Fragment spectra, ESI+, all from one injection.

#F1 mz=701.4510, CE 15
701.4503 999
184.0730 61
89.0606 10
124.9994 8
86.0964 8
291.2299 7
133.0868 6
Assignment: Formula: undetermined. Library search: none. The spectrum may be mixed. It comes off at 554 s.

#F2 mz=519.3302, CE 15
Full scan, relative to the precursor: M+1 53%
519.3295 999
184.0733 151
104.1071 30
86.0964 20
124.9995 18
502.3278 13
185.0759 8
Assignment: Formula: undetermined. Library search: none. It comes off at 523 s.

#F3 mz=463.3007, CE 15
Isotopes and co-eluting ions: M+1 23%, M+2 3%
463.3009 999 precursor
337.1615 17 C16H26NaO6+
377.1927 10 C19H30NaO6+
Assignment: Tentative composition C25H44NaO6+. Confidence 0.73. It comes off at 561 s.

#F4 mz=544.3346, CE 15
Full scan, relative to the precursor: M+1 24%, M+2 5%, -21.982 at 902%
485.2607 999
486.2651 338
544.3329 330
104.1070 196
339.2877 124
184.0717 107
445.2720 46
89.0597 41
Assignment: Ion formula C26H52NNaO7P+; adduct and structure open. It comes off at 544 s.

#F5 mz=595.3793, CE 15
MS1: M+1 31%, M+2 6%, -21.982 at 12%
595.3790 999 precursor
509.2698 29 C25H42NaO9+
510.2730 8
331.1718 6 C14H28NaO7+
243.1197 6 C10H20NaO5+
Assignment: Tentative composition C31H56NaO9+. Confidence 0.52. It comes off at 557 s.
Candidates for C31H56O9 [M+Na]+, with the chance of each: 0.06 CCCCCCC(C)(C)c1ccc(OCCOCCOCCOCCOCCOCCOCCOCCO)cc1; 0.04 COCCOCCOCCOCCOCCOCCOCCOCCOc1ccc(C(C)(C)CC(C)(C)C)cc1 (in silico); 0.90 none of these

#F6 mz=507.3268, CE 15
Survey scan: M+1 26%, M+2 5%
507.3265 999 precursor
381.1866 11 C18H30NaO7+
421.2175 11 C21H34NaO7+
Assignment: C27H48NaO7+; most likely C27H48O7 as [M+Na]+. No structure assigned. This scan alone may not settle the call. Confidence 0.78. It comes off at 560 s.
Candidates for C27H48O7 [M+Na]+, with the chance of each: 0.13 CCCCCCC(C)(C)c1ccc(OCCOCCOCCOCCOCCOCCO)cc1; 0.03 CCC(C)(CC(C)(C)C)c1ccc(OCCOCCOCCOCCOCCOCCO)cc1 (in silico); 0.84 none of these

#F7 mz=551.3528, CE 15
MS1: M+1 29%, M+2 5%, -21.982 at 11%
551.3525 999 precursor
465.2433 26 C23H38NaO8+
466.2470 7
199.0936 7 C8H16NaO4+
287.1454 7
425.2127 6 C20H34NaO8+
Assignment: Tentative composition C29H52NaO8+. Confidence 0.55. It comes off at 558 s.
Candidates for C29H52O8 [M+Na]+, with the chance of each: 0.30 CCCCCCC(C)(C)c1ccc(OCCOCCOCCOCCOCCOCCOCCO)cc1; 0.70 none of these

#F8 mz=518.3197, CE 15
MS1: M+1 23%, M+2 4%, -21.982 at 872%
459.2468 999 C21H41NaO7P+
184.0734 885
460.2502 206
518.3188 192 precursor
104.1070 179 C5H14NO+
313.2729 119 C19H37O3+
125.0001 112
86.0966 105 C5H12N+
146.9821 46 C2H5NaO4P+
Assignment: A weak lead: LPC 16:0, C24H50NO7P, [M+Na]+. Confidence 0.65. It comes off at 535 s.

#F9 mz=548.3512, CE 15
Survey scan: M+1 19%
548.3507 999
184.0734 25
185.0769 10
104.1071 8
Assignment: Reads as multiply charged ion. This ion alone may not settle the call. Confidence 0.90. It comes off at 531 s.

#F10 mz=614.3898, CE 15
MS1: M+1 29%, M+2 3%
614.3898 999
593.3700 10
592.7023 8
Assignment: Reads as multiply charged ion. This ion alone may not settle the call. Confidence 0.90. It comes off at 528 s.

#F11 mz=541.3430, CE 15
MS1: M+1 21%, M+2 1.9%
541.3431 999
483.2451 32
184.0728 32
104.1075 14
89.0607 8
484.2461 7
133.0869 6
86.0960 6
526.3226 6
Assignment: Reads as multiply charged ion. This ion alone may not settle the call. Confidence 0.90. It comes off at 523 s.

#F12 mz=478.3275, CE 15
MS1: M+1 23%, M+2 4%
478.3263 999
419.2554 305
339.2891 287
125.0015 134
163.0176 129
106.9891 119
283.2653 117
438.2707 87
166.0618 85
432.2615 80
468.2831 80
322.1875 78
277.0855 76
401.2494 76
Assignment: Tentative composition C24H49NO6P+. This scan alone may not settle the call. It comes off at 537 s.

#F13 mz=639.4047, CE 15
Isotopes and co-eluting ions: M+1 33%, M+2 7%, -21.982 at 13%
639.4044 999 precursor
553.2955 26 C27H46NaO10+
554.2990 7
Assignment: Tentative composition C33H60NaO10+. This scan alone may not settle the call. Confidence 0.70. It comes off at 556 s.

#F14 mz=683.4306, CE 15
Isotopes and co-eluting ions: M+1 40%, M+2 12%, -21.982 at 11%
683.4306 999 precursor
597.3218 23 C29H50NaO11+
598.3249 7
Assignment: [M+Na]+ of C35H64O11; best candidate, uncertain: CCCCCCCCCc1ccc(OCCOCCOCCOCCOCCOCCOCCOCCOCCOCCO)cc1. This ion alone may not settle the call. Confidence 0.62. It comes off at 555 s.

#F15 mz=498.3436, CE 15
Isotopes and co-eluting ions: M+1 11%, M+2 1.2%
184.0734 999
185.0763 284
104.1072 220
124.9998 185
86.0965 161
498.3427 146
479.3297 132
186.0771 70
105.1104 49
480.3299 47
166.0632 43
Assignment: Formula: undetermined. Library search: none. It comes off at 536 s.

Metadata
Acquired on: Waters SYNAPT G2-S
